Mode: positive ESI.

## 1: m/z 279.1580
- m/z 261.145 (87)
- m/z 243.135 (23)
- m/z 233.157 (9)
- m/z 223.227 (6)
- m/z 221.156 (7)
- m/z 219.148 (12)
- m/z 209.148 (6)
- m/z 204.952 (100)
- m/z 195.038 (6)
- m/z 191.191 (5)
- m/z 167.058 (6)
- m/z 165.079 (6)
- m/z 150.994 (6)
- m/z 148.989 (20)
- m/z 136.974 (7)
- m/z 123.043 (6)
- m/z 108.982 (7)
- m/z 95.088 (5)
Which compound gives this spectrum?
Composition C16H23O4+; not identified further. This scan alone may not settle the call. Much of the strong signal is not assigned to this ion. Retention time: 6.1 min.

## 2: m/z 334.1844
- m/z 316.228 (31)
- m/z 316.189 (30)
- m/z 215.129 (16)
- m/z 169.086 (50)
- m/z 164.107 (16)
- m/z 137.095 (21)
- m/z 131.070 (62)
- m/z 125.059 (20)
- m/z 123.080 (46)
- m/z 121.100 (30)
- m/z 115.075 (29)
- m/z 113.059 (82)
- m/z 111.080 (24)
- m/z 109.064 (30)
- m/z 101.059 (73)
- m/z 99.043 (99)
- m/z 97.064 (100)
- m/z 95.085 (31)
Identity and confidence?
C15H28NO7+; most likely C15H24O7 as [M+NH4]+. No structure assigned. This scan alone may not settle the call. Retention time: 6.1 min.
Peak formulas, by exact mass: 95.085: C7H11+; 97.064: C6H9O+; 99.043: C5H7O2+; 101.059: C5H9O2+; 109.064: C7H9O+; 111.080: C7H11O+; 113.059: C6H9O2+; 115.075: C6H11O2+; 121.100: C9H13+; 123.080: C8H11O+; 125.059: C7H9O2+; 131.070: C6H11O3+; 164.107: C10H14NO+; 169.086: C9H13O3+; 215.129: C14H17NO+•

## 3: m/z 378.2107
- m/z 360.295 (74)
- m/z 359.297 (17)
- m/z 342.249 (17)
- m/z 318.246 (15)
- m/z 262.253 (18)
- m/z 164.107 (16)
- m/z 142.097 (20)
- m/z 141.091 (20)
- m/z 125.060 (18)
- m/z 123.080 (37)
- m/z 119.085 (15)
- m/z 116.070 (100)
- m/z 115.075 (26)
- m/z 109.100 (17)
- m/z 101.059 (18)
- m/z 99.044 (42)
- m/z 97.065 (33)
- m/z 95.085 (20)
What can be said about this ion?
Small ions: 164.107 C10H14NO+, 142.097 C6H12N3O+, 141.091 C8H13O2+, 125.060 C7H9O2+, 123.080 C8H11O+, 119.085 C9H11+, 116.070 C5H10NO2+, 115.075 C6H11O2+, 109.100 C8H13+, 101.059 C5H9O2+, 99.044 C5H7O2+, 97.065 C6H9O+, 95.085 C7H11+. Retention time: 6.2 min.

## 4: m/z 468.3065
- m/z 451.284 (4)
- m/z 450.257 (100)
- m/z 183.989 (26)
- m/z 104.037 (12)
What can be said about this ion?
Composition C22H47NO7P+; not identified further. This scan alone may not settle the call. Much of the strong signal is not assigned to this ion. Retention time: 6.2 min.

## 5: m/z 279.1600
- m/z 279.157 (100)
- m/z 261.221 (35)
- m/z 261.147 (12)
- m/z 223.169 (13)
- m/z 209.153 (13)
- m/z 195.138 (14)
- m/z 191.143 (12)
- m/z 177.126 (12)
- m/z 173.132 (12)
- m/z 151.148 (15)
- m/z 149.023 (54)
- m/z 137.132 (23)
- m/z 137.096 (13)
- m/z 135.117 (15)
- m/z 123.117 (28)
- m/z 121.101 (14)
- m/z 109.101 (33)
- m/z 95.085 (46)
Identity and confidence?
Small ions: 173.132 C13H17+, 151.148 C11H19+, 137.132 C10H17+, 137.096 C9H13O+, 135.117 C10H15+, 123.117 C9H15+, 121.101 C9H13+, 109.101 C8H13+, 95.085 C7H11+. Retention time: 6.3 min.

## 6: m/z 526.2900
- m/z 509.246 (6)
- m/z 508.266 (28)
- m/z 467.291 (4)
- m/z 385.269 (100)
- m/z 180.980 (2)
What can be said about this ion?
Tentative composition C27H45NO7P+. This scan alone may not settle the call. Retention time: 6.5 min.

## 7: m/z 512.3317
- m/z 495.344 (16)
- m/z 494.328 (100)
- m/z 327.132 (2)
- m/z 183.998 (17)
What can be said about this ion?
Tentative composition C24H51NO8P+. This scan alone may not settle the call. Retention time: 6.6 min.

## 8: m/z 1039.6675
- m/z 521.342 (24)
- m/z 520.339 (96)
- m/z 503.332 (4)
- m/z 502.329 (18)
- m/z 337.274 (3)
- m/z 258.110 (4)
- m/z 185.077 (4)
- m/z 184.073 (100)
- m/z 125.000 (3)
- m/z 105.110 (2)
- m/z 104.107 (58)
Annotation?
Tentative composition C52H101N2O14P2+. Class: Glycerophospholipids. Retention time: 6.7 min.
Peak formulas, by exact mass: 104.107: C5H14NO+; 184.073: C5H15NO4P+

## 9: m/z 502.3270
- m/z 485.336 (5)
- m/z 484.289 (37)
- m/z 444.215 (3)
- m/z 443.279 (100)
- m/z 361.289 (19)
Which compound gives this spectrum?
Probably LPC O-18:4, C26H48NO6P, as [M+H]+. This scan alone may not settle the call. Retention time: 6.8 min.
Peak formulas, by exact mass: 443.279: C23H42NO5P+•

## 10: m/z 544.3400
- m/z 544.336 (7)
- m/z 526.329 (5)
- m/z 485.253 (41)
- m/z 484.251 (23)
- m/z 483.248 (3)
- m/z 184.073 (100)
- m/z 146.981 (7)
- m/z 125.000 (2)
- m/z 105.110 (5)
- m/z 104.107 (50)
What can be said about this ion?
Tentative formulas, best first: C35H46NO4+ (61% of fragment height). If C35H46NO4+: fragments: 526.329 C35H44NO3+, 104.107 C5H14NO+. Retention time: 6.8 min.

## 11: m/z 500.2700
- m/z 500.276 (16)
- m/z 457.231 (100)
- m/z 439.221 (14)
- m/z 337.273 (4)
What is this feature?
Tentatively the lipid LPE 18:2 (C23H44NO7P, [M+Na]+). Retention time: 6.9 min.
Peak formulas, by exact mass: 337.273: C21H37O3+; 439.221: C21H37NaO6P+ (loss of C2H7NO); 457.231: C21H39NaO7P+ (loss of C2H5N); 500.276: C23H44NNaO7P+ (precursor)

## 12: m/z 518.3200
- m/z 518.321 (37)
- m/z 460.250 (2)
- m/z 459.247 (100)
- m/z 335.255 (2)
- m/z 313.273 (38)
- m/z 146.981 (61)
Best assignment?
Tentatively the lipid LPC 16:0 (C24H50NO7P, [M+Na]+). Retention time: 7.0 min.
Peak formulas, by exact mass: 146.981: C2H5NaO4P+; 313.273: C19H37O3+; 459.247: C21H41NaO7P+ (loss of C3H9N); 518.321: C24H50NNaO7P+ (precursor)

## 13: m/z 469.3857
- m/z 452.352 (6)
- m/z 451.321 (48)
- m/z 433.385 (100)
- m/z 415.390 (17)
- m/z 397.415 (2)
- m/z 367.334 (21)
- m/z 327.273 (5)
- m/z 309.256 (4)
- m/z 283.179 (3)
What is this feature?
Tentative composition C28H53O5+. This scan alone may not settle the call. Retention time: 7.1 min.

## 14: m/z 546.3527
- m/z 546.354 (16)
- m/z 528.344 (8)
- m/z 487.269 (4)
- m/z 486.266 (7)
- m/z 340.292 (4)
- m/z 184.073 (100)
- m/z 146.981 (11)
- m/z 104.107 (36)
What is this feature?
Probably LPC 20:3, C28H52NO7P, as [M+H]+. Retention time: 7.3 min.
Peak formulas, by exact mass: 104.107: C5H14NO+; 184.073: C5H15NO4P+; 528.344: C28H51NO6P+ (loss of H2O); 546.354: C28H53NO7P+ (precursor)

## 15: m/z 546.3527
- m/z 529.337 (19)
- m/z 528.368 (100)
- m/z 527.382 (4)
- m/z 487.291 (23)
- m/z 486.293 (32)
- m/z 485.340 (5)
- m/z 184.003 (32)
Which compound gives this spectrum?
Composition C28H53NO7P+; not identified further. This scan alone may not settle the call. Much of the strong signal is not assigned to this ion. Retention time: 7.3 min.

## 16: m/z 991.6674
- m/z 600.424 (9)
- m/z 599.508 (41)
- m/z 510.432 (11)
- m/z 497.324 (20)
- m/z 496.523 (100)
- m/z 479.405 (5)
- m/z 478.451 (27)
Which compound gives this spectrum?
Composition C48H101N2O14P2+; not identified further. This scan alone may not settle the call. Retention time: 7.4 min.

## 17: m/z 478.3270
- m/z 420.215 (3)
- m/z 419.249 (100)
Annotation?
Composition C24H49NO6P+; not identified further. This scan alone may not settle the call. Retention time: 7.4 min.

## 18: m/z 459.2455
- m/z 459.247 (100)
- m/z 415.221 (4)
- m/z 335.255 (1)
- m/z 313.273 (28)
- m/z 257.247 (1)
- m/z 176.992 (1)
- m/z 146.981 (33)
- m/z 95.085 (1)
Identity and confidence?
Tentatively C=COP(=O)(O)OCC(O)COC(=O)CCCCCCCCCCCCCCC or a related isomer (C21H41O7P, [M+Na]+). Retention time: 7.4 min.
Peak formulas, by exact mass: 146.981: C2H5NaO4P+; 313.273: C19H37O3+; 415.221: C19H37NaO6P+ (loss of C2H4O); 459.247: C21H41NaO7P+ (precursor)
Ranked candidates for C21H41O7P [M+Na]+: C=COP(=O)(O)OCC(O)COC(=O)CCCCCCCCCCCCCCC, p=25%; CCCCCCCCCCCCCCCC(=O)OCC(O)COP1(=O)OCCO1 (in silico), p=10%; other, p=65%

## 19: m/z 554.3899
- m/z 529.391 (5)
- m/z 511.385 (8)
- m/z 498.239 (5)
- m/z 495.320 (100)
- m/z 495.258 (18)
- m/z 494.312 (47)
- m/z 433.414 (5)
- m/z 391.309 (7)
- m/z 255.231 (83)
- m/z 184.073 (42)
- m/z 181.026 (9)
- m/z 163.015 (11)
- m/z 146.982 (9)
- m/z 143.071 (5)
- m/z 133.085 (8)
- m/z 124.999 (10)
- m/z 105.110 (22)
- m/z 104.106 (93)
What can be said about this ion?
Tentative composition C26H57N3O7P+. This scan alone may not settle the call. Retention time: 7.5 min.
Peak formulas, by exact mass: 104.106: C5H14NO+; 124.999: C2H6O4P+; 163.015: C5H8O4P+; 181.026: C5H10O5P+; 184.073: C5H15NO4P+; 255.231: C16H31O2+; 511.385: C25H56N2O6P+ (loss of HNCO)

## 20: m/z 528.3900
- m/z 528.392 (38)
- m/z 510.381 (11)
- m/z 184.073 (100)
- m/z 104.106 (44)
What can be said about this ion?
Mass differences fit H2O to 510.381. Small ions: 104.106 C5H14NO+. Commonly read as 104.106 (choline), though other structures fit. Retention time: 7.6 min.

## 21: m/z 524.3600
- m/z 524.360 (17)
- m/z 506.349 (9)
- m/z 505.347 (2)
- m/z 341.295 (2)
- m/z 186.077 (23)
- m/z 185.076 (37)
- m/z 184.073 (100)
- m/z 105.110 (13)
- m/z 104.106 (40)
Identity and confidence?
Tentative composition C26H53NO7P+. The selected precursor is its M+2 isotope peak. Retention time: 7.6 min.

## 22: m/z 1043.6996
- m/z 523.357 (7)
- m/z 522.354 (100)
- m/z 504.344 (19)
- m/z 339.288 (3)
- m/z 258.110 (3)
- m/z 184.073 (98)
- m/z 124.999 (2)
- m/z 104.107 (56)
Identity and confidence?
Composition C52H105N2O14P2+; not identified further. Retention time: 7.7 min.
Peak formulas, by exact mass: 104.107: C5H14NO+; 184.073: C5H15NO4P+; 504.344: C26H51NO6P+

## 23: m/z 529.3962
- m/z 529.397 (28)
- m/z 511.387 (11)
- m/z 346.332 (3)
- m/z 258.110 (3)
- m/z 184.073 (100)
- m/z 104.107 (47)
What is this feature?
Tentative formulas, best first: C32H53N2O4+ (93% of fragment height). If right, neutral C32H52N2O4, [M+H]+. If C32H53N2O4+: fragment formulas: 511.387 C32H51N2O3+, 104.107 C5H14NO+. Mass differences fit H2O to 511.387. Retention time: 7.7 min.

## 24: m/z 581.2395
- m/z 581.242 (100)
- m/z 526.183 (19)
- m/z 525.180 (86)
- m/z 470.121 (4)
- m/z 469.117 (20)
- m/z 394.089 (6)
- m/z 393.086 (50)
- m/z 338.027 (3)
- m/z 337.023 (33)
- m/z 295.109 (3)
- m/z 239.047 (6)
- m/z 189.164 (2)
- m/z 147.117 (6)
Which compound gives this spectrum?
Tentative formulas, best first: C30H37N4O6S+ (87% of fragment height). Mass differences fit C4H8 to 525.180. Small ions: 147.117 C11H15+. Retention time: 7.8 min.

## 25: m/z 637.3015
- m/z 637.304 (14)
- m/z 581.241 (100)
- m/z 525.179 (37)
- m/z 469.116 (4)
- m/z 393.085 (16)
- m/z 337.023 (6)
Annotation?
Tentative composition C33H51O8P2+. This ion alone may not settle the call. Retention time: 7.9 min.
Peak formulas, by exact mass: 337.023: C11H15O8P2+; 393.085: C15H23O8P2+; 469.116: C21H27O8P2+; 525.179: C25H35O8P2+; 581.241: C29H43O8P2+ (loss of C4H8); 637.304: C33H51O8P2+ (precursor)

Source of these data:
Species: Homo sapiens
MS platform: LTQ Velos ETD
Study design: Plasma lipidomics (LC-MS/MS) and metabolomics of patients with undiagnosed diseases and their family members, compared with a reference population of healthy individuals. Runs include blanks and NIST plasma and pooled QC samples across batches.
Material: blood plasma
Method: LC-MS/MS lipidomics, positive mode
Clinical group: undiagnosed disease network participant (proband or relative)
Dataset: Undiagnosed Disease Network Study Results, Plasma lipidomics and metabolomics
